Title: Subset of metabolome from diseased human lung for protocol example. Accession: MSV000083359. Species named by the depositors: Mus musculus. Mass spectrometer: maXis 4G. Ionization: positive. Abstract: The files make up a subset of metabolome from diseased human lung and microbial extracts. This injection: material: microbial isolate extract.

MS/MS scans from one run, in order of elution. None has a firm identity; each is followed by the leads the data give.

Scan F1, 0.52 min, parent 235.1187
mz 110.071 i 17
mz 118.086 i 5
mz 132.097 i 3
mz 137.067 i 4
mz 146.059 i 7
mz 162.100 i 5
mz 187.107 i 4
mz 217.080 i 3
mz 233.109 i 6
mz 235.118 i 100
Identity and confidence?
[M+H]+ of C11H14N4O2; a weak lead is Cyclo(his-pro), O=C1C(Cc2cnc[nH]2)N=C(O)C2CCCN12 or something close to it.

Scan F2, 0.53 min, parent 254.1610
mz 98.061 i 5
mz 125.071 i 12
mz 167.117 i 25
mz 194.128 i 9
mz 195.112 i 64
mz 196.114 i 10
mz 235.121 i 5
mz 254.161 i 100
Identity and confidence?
[M+H]+ of C11H19N5O2; a weak lead is Verpacamide A, NC(N)=NCCCC1NC(=O)C2CCCN2C1=O or something close to it. Class: Carboxylic acids and derivatives. Confidence 0.68.
Peak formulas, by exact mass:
  254.161: precursor
  195.112: C10H15N2O2+ (loss of CH5N3)
  194.128: C10H16N3O+ (loss of CH4N2O)
  167.117: C9H15N2O+ (loss of C2H5N3O)
  125.071: C6H9N2O+ (loss of C5H11N3O)
  98.061: C5H8NO+ (loss of C6H12N4O)
Structure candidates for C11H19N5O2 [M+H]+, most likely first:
  Verpacamide A, NC(N)=NCCCC1NC(=O)C2CCCN2C1=O: 68%
  not listed: 32%

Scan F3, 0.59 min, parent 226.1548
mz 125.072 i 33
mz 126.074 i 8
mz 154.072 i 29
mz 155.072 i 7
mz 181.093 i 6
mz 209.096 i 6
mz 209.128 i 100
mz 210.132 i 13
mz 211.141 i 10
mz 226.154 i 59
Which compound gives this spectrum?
Candidate ion formulas, none certain: C11H20N3O2+ 0.87. If right, neutral C11H19N3O2, [M+H]+. Under C11H20N3O2+: peaks explained: 209.128 C11H17N2O2+, 125.072 C6H9N2O+. Neutral losses: NH3 to 209.128.

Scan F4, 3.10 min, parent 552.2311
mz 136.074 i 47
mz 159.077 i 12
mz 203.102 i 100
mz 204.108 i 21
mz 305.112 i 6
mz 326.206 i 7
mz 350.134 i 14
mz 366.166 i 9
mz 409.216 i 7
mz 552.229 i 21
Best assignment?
[M+H]+ of C24H33N5O10; a weak lead is CC(NC(=O)C(N)CC(=O)O)C(=O)NC(Cc1ccc(O)cc1)C(=O)N1CCCC1C(=O)NC(CO)C(=O)O or something close to it. Class: Polypeptides. Confidence 0.53.
Peak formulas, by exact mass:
  552.229: precursor
  350.134: C16H20N3O6+
  305.112: C15H17N2O5+
  203.102: C8H15N2O4+
  159.077: C6H11N2O3+
Structure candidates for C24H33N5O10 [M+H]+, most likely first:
  CC(NC(=O)C(N)CC(=O)O)C(=O)NC(Cc1ccc(O)cc1)C(=O)N1CCCC1C(=O)NC(CO)C(=O)O: 53%
  not listed: 47%

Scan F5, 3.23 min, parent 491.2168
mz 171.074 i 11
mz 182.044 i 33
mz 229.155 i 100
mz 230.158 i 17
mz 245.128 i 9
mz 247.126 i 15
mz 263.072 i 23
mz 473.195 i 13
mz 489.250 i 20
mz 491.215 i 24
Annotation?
C20H35N4O8S+; most likely C20H34N4O8S as [M+H]+. No structure assigned. Class: Polypeptides. Confidence 0.88.
Peak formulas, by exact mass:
  491.215: precursor
  245.128: C14H17N2O2+
  229.155: C11H21N2O3+
  182.044: C8H8NO4+

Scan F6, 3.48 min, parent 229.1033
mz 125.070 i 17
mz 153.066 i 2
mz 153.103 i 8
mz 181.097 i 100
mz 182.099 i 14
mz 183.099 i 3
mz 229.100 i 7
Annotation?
[M+H]+ of C10H16N2O2S; a weak lead is cyclo(methionylpropyl), CSCCC1NC(=O)C2CCCN2C1=O or something close to it. Confidence 0.60.
Peak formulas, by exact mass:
  229.100: precursor
  181.097: C9H13N2O2+ (loss of CH4S)
  153.103: C8H13N2O+ (loss of C2H4OS)
  125.070: C6H9N2O+ (loss of C4H8OS)
Structure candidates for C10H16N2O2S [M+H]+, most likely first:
  cyclo(methionylpropyl), CSCCC1NC(=O)C2CCCN2C1=O: 60%
  not listed: 40%

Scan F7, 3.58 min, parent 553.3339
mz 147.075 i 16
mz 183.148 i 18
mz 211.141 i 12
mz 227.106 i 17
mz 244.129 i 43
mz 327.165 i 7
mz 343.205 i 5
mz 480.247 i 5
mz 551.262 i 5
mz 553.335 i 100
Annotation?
[M+H]+ of C26H44N6O7; a weak lead is CC(C)CC(N)C(=O)N1CCCC1C(=O)NC(C(=O)N1CCCC1C(=O)NC(CCC(N)=O)C(=O)O)C(C)C or something close to it. Confidence 0.52.
Peak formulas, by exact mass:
  553.335: precursor
  480.247: C22H34N5O7+ (loss of C4H11N)
  244.129: C10H18N3O4+
  211.141: C6H19N4O4+
  183.148: C10H19N2O+
  147.075: C5H11N2O3+
Structure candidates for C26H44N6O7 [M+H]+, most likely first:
  CC(C)CC(N)C(=O)N1CCCC1C(=O)NC(C(=O)N1CCCC1C(=O)NC(CCC(N)=O)C(=O)O)C(C)C: 52%
  CCC(C)C(N)C(=O)N1CCCC1C(=O)NC(C(=O)N1CCCC1C(=O)NC(CCC(N)=O)C(=O)O)C(C)C (in silico): 7%
  not listed: 41%

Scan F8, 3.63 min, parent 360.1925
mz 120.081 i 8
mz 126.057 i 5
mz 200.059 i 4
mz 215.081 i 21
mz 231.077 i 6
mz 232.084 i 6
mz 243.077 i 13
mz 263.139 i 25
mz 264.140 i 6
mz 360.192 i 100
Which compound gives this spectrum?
Tentative composition C16H30N3O4S+. The call may need more than this one scan. Confidence 0.59.
Peak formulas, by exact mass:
  360.192: precursor
  243.077: C10H15N2O3S+ (loss of C6H15NO)
  231.077: C9H15N2O3S+ (loss of C7H15NO)
  120.081: C8H10N+
